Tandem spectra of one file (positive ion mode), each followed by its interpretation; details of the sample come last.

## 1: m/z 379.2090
strong (>30%): 205.0834 [C10H14NaO3+ (loss of C9H18O3)] 209.1148 [C10H18NaO3+ (loss of C9H14O3)] 277.1405 [C14H22NaO4+ (loss of C5H10O2)] 379.2073 [C19H32NaO6+ (precursor)]
medium (5-30%): 333.1671 [C17H26NaO5+ (loss of C2H6O)] 147.0416 [C7H8NaO2+] 137.0573 [C6H10NaO2+] 303.1563 [C16H24NaO4+ (loss of C3H8O2)] 108.0181 304.1617 219.1355 [C12H20NaO2+ (loss of C7H12O4)] 109.0649 [C7H9O+] 81.0701 [C6H9+] 96.0181 206.0874 149.0576 [C7H10NaO2+] 361.1977 [C19H30NaO5+ (loss of H2O)] 237.1095 [C11H18NaO4+ (loss of C8H14O2)] 231.1349 [C13H20NaO2+ (loss of C6H12O4)] 93.0699 [C7H9+]
weak (<5%): 175.0730 [C9H12NaO2+] 128.0085
Best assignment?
Likely formula C19H32O6 ([M+Na]+, ion C19H32NaO6+). Retention 5.6 min.

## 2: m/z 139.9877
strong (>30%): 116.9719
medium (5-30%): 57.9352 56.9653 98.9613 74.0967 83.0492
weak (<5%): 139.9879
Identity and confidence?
Reads as inorganic or metal-containing ion. A better scan would help confirm this. Retention 5.6 min.

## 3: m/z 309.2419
strong (>30%): 245.0468 81.0701 [C6H9+] 67.0545 [C5H7+] 93.0700 [C7H9+] 95.0855 [C7H11+]
medium (5-30%): 277.2159 [C18H29O2+ (loss of CH4O)] 291.1964 79.0544 [C6H7+] 107.0855 [C8H11+] 99.0805 [C6H11O+] 69.0703 [C5H9+] 151.1118 [C10H15O+ (loss of C9H18O2)] 71.0860 [C5H11+] 91.0543 [C7H7+] 109.1010 [C8H13+] 95.0491 [C6H7O+] 109.0649 [C7H9O+] 147.1166 [C11H15+ (loss of C8H18O3)] 125.0962 [C8H13O+ (loss of C11H20O2)] 111.0805 [C7H11O+ (loss of C12H22O2)] 121.1010 [C9H13+ (loss of C10H20O3)] 105.0697 [C8H9+] 55.0547 [C4H7+] 133.1009 [C10H13+ (loss of C9H20O3)] 123.0806 [C8H11O+ (loss of C11H22O2)] 119.0853 [C9H11+ (loss of C10H22O3)] 309.2418 [C19H33O3+ (precursor)] 268.0669
Annotation?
Ion formula probably C19H33O3+. Retention 5.6 min.

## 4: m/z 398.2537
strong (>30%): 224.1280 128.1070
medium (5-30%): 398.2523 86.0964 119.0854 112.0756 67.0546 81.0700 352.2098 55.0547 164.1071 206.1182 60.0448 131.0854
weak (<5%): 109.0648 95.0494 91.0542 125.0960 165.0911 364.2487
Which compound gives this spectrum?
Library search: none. Ranked ion formulas (unconfirmed): C21H36NO6+, score 0.88. Under C21H36NO6+: fragment formulas: 224.1280 C12H18NO3+, 206.1182 C12H16NO2+, 165.0911 C10H13O2+, 164.1071 C10H14NO+, 131.0854 C10H11+, 125.0960 C8H13O+, 119.0854 C9H11+, 109.0648 C7H9O+, 95.0494 C6H7O+, 91.0542 C7H7+, 81.0700 C6H9+, 67.0546 C5H7+, 55.0547 C4H7+. Retention 5.6 min.

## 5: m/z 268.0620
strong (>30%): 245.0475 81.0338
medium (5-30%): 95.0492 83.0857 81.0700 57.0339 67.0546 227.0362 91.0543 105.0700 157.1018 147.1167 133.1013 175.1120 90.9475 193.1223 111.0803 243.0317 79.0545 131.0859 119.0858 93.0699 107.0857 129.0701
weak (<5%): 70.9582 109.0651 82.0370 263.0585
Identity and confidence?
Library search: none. No formula scored well. Small ions: 133.1013 C10H13+, 111.0803 C7H11O+, 105.0700 C8H9+, 95.0492 C6H7O+, 93.0699 C7H9+, 91.0543 C7H7+, 83.0857 C6H11+, 81.0700 C6H9+, 81.0338 C5H5O+, 67.0546 C5H7+, 57.0339 C3H5O+. Retention 5.6 min.

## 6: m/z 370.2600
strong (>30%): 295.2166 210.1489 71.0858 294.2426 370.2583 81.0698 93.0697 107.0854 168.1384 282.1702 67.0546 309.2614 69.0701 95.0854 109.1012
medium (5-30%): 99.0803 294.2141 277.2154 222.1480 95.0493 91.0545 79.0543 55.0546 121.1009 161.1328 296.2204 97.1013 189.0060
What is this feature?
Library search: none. No formula scored well. Small ions: 168.1384 C10H18NO+, 161.1328 C12H17+, 121.1009 C9H13+, 109.1012 C8H13+, 107.0854 C8H11+, 99.0803 C6H11O+, 97.1013 C7H13+, 95.0854 C7H11+, 95.0493 C6H7O+, 93.0697 C7H9+, 91.0545 C7H7+, 81.0698 C6H9+, 79.0543 C6H7+, 71.0858 C5H11+, 69.0701 C5H9+, 67.0546 C5H7+, 55.0546 C4H7+. Retention 5.6 min.

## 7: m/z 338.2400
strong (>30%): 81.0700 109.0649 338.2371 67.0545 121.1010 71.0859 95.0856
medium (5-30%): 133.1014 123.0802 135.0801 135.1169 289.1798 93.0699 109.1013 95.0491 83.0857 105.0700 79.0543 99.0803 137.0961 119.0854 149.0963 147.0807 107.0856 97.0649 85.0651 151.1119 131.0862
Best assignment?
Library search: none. No formula scored well. Small ions: 137.0961 C9H13O+, 135.1169 C10H15+, 135.0801 C9H11O+, 133.1014 C10H13+, 123.0802 C8H11O+, 121.1010 C9H13+, 119.0854 C9H11+, 109.1013 C8H13+, 109.0649 C7H9O+, 107.0856 C8H11+, 105.0700 C8H9+, 99.0803 C6H11O+, 97.0649 C6H9O+, 95.0856 C7H11+, 95.0491 C6H7O+, 93.0699 C7H9+, 85.0651 C5H9O+, 83.0857 C6H11+, 81.0700 C6H9+, 79.0543 C6H7+, 71.0859 C5H11+, 67.0545 C5H7+. Retention 5.6 min.

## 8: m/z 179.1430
strong (>30%): 56.9653 179.1431 [C12H19O+ (precursor)] 81.0700 [C6H9+ (loss of C6H10O)] 95.0855 [C7H11+ (loss of C5H8O)] 119.0856 [C9H11+ (loss of C3H8O)] 67.0546 [C5H7+ (loss of C7H12O)] 161.1326 [C12H17+ (loss of H2O)] 91.0543 [C7H7+ (loss of C5H12O)] 155.9748 93.0699 [C7H9+ (loss of C5H10O)] 133.1013 [C10H13+ (loss of C2H6O)] 97.9913 105.0699 [C8H9+ (loss of C4H10O)] 79.0544 [C6H7+ (loss of C6H12O)]
medium (5-30%): 83.0856 [C6H11+ (loss of C6H8O)] 156.9689 97.0648 [C6H9O+ (loss of C6H10)] 116.9719 116.0018 81.0338 [C5H5O+ (loss of C7H14)] 113.9636 83.0492 [C5H7O+ (loss of C7H12)] 113.0961 [C7H13O+ (loss of C5H6)] 72.9374 55.0547 [C4H7+ (loss of C8H12O)] 69.0702 [C5H9+ (loss of C7H10O)] 102.9481 107.0859 [C8H11+ (loss of C4H8O)]
Best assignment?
Composition C12H19O+; not identified further. Retention 5.7 min.

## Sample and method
Species: Mus musculus
Mass spectrometer: Q Exactive
Method: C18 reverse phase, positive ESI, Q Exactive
Extract: methanol-water (1:1)
Sex: female
Data set: ABX 3D Mouse Plates 17-21
